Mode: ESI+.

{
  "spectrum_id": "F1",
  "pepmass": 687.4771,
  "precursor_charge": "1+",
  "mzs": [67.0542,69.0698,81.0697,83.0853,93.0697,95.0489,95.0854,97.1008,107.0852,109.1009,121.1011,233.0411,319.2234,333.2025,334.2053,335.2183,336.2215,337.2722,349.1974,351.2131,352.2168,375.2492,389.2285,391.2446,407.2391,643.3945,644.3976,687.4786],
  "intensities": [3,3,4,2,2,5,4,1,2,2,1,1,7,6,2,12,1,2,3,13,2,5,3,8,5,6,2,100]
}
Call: By mass alone: 121.1011 C9H13+, 109.1009 C8H13+, 107.0852 C8H11+, 97.1008 C7H13+, 95.0854 C7H11+, 95.0489 C6H7O+, 93.0697 C7H9+, 83.0853 C6H11+, 81.0697 C6H9+, 69.0698 C5H9+, 67.0542 C5H7+. Ranked ion formulas (unconfirmed): C39H68NaO8+ 0.13. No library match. RT 530 s.

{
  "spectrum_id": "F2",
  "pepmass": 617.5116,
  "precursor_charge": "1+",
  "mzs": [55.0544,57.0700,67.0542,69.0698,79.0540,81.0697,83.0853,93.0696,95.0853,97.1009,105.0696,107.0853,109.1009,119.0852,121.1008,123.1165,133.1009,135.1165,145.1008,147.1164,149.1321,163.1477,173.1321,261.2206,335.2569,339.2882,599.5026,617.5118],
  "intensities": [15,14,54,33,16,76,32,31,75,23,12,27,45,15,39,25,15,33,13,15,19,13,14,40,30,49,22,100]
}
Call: Ion formula probably C39H69O5+. Estimated probability 0.70. RT 531 s.
Fragment ions: 55.0544 C4H7+; 57.0700 C4H9+; 67.0542 C5H7+; 69.0698 C5H9+; 79.0540 C6H7+; 81.0697 C6H9+; 83.0853 C6H11+; 93.0696 C7H9+; 95.0853 C7H11+; 97.1009 C7H13+; 105.0696 C8H9+; 107.0853 C8H11+; 109.1009 C8H13+; 119.0852 C9H11+; 121.1008 C9H13+; 123.1165 C9H15+; 133.1009 C10H13+; 135.1165 C10H15+; 145.1008 C11H13+; 147.1164 C11H15+; 149.1321 C11H17+; 163.1477 C12H19+; 173.1321 C13H17+; 261.2206 C18H29O+; 335.2569 C21H35O3+; 339.2882 C21H39O3+; 599.5026 C39H67O4+; 617.5118 C39H69O5+ precursor

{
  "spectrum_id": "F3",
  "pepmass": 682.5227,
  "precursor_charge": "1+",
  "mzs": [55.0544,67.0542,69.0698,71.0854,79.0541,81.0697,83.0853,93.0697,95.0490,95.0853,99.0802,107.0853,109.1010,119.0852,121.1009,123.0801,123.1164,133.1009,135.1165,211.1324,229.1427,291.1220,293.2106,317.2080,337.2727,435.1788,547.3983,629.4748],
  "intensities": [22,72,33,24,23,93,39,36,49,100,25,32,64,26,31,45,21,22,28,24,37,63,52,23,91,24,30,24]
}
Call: Ion formula probably C39H72NO8+. RT 531 s.
Fragment ions: 55.0544 C4H7+; 67.0542 C5H7+; 69.0698 C5H9+; 71.0854 C5H11+; 79.0541 C6H7+; 81.0697 C6H9+; 83.0853 C6H11+; 93.0697 C7H9+; 95.0490 C6H7O+; 95.0853 C7H11+; 99.0802 C6H11O+; 107.0853 C8H11+; 109.1010 C8H13+; 119.0852 C9H11+; 121.1009 C9H13+; 123.0801 C8H11O+; 123.1164 C9H15+; 133.1009 C10H13+; 135.1165 C10H15+; 211.1324 C12H19O3+; 229.1427 C12H21O4+; 291.1220 C16H19O5+; 293.2106 C18H29O3+; 337.2727 C21H37O3+; 629.4748 C39H65O6+

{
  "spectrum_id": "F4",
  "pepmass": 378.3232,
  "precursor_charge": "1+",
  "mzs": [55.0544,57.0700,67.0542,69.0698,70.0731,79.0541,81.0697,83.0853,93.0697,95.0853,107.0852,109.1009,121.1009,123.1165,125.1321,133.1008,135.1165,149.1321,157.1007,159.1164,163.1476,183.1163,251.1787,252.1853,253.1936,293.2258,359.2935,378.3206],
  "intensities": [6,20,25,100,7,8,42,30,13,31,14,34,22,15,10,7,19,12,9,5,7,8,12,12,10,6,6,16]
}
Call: Ion formula probably C28H41+. What was isolated is the M+1 isotope of that ion. Estimated probability 0.66. RT 531 s.

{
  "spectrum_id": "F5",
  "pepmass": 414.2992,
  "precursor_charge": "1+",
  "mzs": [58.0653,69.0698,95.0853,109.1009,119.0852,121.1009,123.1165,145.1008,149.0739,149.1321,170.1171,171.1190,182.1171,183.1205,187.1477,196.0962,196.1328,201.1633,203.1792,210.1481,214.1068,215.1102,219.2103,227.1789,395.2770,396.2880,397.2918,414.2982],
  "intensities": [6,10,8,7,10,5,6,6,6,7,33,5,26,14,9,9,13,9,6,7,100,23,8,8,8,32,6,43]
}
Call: C26H40NO3+; most likely C26H39NO3 as [M+H]+. No structure assigned. RT 532 s.

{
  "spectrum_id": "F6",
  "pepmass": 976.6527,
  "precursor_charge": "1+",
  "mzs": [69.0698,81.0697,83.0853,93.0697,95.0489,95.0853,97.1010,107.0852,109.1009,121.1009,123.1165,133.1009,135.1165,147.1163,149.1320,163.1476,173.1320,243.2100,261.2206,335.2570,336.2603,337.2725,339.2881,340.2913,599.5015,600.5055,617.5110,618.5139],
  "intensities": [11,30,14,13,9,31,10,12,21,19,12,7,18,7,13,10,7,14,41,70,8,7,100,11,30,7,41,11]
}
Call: By mass alone: 173.1320 C13H17+, 163.1476 C12H19+, 149.1320 C11H17+, 147.1163 C11H15+, 135.1165 C10H15+, 133.1009 C10H13+, 123.1165 C9H15+, 121.1009 C9H13+, 109.1009 C8H13+, 107.0852 C8H11+, 97.1010 C7H13+, 95.0853 C7H11+, 95.0489 C6H7O+, 93.0697 C7H9+, 83.0853 C6H11+, 81.0697 C6H9+, 69.0698 C5H9+. No formula scored well. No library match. RT 532 s.

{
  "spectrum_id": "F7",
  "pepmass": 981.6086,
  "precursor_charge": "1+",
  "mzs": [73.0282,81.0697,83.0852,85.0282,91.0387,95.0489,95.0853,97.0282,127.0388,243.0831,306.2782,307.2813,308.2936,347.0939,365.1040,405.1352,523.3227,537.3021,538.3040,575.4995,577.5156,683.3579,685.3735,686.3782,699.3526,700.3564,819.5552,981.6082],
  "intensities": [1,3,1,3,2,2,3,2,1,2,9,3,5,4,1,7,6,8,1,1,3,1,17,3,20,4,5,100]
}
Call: Losses from the precursor: C6H10O5 to 819.5552. By mass alone: 127.0388 C6H7O3+, 97.0282 C5H5O2+, 95.0853 C7H11+, 95.0489 C6H7O+, 91.0387 C3H7O3+, 85.0282 C4H5O2+, 83.0852 C6H11+, 81.0697 C6H9+, 73.0282 C3H5O2+. No formula scored well. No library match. RT 532 s.

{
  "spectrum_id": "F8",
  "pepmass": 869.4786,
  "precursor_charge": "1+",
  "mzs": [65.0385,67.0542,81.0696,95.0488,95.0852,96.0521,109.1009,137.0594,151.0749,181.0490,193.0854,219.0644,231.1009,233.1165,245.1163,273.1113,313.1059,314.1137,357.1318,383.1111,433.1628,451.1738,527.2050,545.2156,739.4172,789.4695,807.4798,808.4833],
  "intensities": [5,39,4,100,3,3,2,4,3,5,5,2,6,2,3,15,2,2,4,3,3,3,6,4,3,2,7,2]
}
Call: By mass alone: 95.0488 C6H7O+, 67.0542 C5H7+. No formula scored well. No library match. RT 533 s.

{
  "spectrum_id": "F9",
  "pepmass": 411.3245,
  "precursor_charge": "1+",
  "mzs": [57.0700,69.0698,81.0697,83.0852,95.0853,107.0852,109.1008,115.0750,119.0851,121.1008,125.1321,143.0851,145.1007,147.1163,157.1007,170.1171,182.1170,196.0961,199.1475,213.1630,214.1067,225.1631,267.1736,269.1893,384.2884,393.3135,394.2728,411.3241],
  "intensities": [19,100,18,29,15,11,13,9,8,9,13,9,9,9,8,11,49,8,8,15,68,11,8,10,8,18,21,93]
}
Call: Composition C28H43O2+; not identified further. This scan alone may not settle the call. Estimated probability 0.92. RT 533 s.
Fragment ions: 57.0700 C4H9+; 69.0698 C5H9+; 81.0697 C6H9+; 83.0852 C6H11+; 95.0853 C7H11+; 107.0852 C8H11+; 109.1008 C8H13+; 115.0750 C6H11O2+; 119.0851 C9H11+; 121.1008 C9H13+; 125.1321 C9H17+; 143.0851 C11H11+; 145.1007 C11H13+; 147.1163 C11H15+; 157.1007 C12H13+; 199.1475 C15H19+; 213.1630 C16H21+; 225.1631 C17H21+; 267.1736 C19H23O+; 269.1893 C19H25O+; 393.3135 C28H41O+; 411.3241 C28H43O2+ precursor

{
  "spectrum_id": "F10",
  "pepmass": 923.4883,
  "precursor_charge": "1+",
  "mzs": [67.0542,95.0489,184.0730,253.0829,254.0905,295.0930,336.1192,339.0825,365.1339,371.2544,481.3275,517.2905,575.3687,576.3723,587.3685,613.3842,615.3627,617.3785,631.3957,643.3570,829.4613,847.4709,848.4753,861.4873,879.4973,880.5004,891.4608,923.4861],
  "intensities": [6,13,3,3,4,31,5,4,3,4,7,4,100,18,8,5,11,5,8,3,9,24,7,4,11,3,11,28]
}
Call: C53H72NaO12+; most likely C53H72O12 as [M+Na]+. No structure assigned. This ion alone may not settle the call. Estimated probability 0.79. RT 534 s.
Fragment ions: 67.0542 C5H7+; 95.0489 C6H7O+; 295.0930 C16H16NaO4+; 371.2544 C22H36NaO3+; 481.3275 C29H46NaO4+; 517.2905 C31H42NaO5+; 575.3687 C35H52NaO5+; 587.3685 C36H52NaO5+; 613.3842 C38H54NaO5+; 615.3627 C37H52NaO6+; 617.3785 C37H54NaO6+; 829.4613 C51H66NaO8+; 847.4709 C51H68NaO9+; 879.4973 C52H72NaO10+; 891.4608 C52H68NaO11+; 923.4861 C53H72NaO12+ precursor

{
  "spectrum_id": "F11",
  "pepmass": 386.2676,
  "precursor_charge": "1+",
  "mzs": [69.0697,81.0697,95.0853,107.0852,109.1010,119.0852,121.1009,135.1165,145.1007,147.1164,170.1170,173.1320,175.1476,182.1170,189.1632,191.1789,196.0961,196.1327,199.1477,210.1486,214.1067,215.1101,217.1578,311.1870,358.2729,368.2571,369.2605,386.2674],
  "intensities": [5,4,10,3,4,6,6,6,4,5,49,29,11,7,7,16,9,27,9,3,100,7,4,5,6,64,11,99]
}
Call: C24H36NO3+; most likely C24H35NO3 as [M+H]+. No structure assigned. Estimated probability 0.92. RT 534 s.
Fragment ions: 69.0697 C5H9+; 81.0697 C6H9+; 95.0853 C7H11+; 119.0852 C9H11+; 121.1009 C9H13+; 135.1165 C10H15+; 145.1007 C11H13+; 147.1164 C11H15+; 170.1170 C9H16NO2+; 173.1320 C13H17+; 175.1476 C13H19+; 182.1170 C10H16NO2+; 189.1632 C14H21+; 191.1789 C14H23+; 196.0961 C10H14NO3+; 196.1327 C11H18NO2+; 199.1477 C15H19+; 358.2729 C23H36NO2+; 368.2571 C24H34NO2+; 386.2674 C24H36NO3+ precursor

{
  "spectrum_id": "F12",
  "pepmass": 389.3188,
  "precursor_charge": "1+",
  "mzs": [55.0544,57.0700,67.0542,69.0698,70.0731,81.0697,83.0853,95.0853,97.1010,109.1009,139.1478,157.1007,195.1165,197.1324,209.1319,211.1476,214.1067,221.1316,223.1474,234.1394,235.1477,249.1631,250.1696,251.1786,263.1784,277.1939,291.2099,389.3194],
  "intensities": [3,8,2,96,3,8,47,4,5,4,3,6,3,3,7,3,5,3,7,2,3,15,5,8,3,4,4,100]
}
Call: Ion formula probably C29H41+. Estimated probability 0.78. RT 537 s.
Fragment ions: 57.0700 C4H9+; 69.0698 C5H9+; 81.0697 C6H9+; 83.0853 C6H11+; 95.0853 C7H11+; 97.1010 C7H13+; 109.1009 C8H13+; 157.1007 C12H13+; 209.1319 C16H17+; 223.1474 C17H19+; 249.1631 C19H21+; 251.1786 C19H23+; 277.1939 C21H25+; 389.3194 C29H41+ precursor

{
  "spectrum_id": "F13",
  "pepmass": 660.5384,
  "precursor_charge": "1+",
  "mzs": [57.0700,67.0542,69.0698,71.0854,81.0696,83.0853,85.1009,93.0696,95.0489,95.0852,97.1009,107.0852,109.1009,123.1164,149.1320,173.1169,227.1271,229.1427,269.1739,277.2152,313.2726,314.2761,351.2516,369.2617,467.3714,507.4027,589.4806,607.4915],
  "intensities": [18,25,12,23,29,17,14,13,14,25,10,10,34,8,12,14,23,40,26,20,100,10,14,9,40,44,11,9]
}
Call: Ion formula probably C37H74NO8+. RT 537 s.
Fragment ions: 57.0700 C4H9+; 67.0542 C5H7+; 69.0698 C5H9+; 71.0854 C5H11+; 81.0696 C6H9+; 83.0853 C6H11+; 85.1009 C6H13+; 93.0696 C7H9+; 95.0489 C6H7O+; 95.0852 C7H11+; 97.1009 C7H13+; 107.0852 C8H11+; 109.1009 C8H13+; 123.1164 C9H15+; 149.1320 C11H17+; 173.1169 C9H17O3+; 227.1271 C12H19O4+; 229.1427 C12H21O4+; 269.1739 C15H25O4+; 277.2152 C18H29O2+; 313.2726 C19H37O3+; 351.2516 C21H35O4+; 589.4806 C37H65O5+; 607.4915 C37H67O6+

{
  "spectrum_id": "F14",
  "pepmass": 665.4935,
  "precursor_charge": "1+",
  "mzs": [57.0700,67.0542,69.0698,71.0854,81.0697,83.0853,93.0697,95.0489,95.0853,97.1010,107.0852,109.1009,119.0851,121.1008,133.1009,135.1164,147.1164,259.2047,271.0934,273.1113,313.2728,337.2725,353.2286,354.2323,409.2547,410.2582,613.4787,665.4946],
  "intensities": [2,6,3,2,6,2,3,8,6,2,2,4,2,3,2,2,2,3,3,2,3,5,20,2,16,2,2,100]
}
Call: Ion formula probably C37H70NaO8+. RT 537 s.
Fragment ions: 57.0700 C4H9+; 67.0542 C5H7+; 69.0698 C5H9+; 71.0854 C5H11+; 81.0697 C6H9+; 83.0853 C6H11+; 93.0697 C7H9+; 95.0489 C6H7O+; 95.0853 C7H11+; 97.1010 C7H13+; 107.0852 C8H11+; 109.1009 C8H13+; 119.0851 C9H11+; 121.1008 C9H13+; 133.1009 C10H13+; 135.1164 C10H15+; 147.1164 C11H15+; 259.2047 C18H27O+; 313.2728 C19H37O3+; 337.2725 C21H37O3+; 353.2286 C18H34NaO5+; 409.2547 C21H38NaO6+; 665.4946 C37H70NaO8+ precursor

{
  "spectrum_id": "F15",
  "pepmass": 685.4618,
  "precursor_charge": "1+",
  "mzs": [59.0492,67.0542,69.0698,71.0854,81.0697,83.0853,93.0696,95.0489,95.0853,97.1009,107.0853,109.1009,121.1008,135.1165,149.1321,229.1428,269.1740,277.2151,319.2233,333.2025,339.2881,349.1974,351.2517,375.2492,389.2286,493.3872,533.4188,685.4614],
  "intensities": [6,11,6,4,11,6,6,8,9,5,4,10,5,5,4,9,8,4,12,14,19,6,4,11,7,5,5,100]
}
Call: Ion formula probably C39H66NaO8+. This ion alone may not settle the call. Estimated probability 0.60. RT 537 s.
Fragment ions: 59.0492 C3H7O+; 67.0542 C5H7+; 69.0698 C5H9+; 71.0854 C5H11+; 81.0697 C6H9+; 83.0853 C6H11+; 93.0696 C7H9+; 95.0489 C6H7O+; 95.0853 C7H11+; 97.1009 C7H13+; 107.0853 C8H11+; 109.1009 C8H13+; 121.1008 C9H13+; 135.1165 C10H15+; 149.1321 C11H17+; 229.1428 C12H21O4+; 269.1740 C15H25O4+; 277.2151 C18H29O2+; 319.2233 C18H32NaO3+; 333.2025 C18H30NaO4+; 339.2881 C21H39O3+; 349.1974 C18H30NaO5+; 351.2517 C21H35O4+; 375.2492 C21H36NaO4+; 389.2286 C21H34NaO5+; 493.3872 C30H53O5+; 533.4188 C33H57O5+; 685.4614 C39H66NaO8+ precursor

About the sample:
Species named by the depositors: Alternaria
Instrument: Q Exactive
This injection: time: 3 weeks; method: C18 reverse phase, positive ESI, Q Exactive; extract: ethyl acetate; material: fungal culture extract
Project: Chemical and Genetic Fungal Diversity
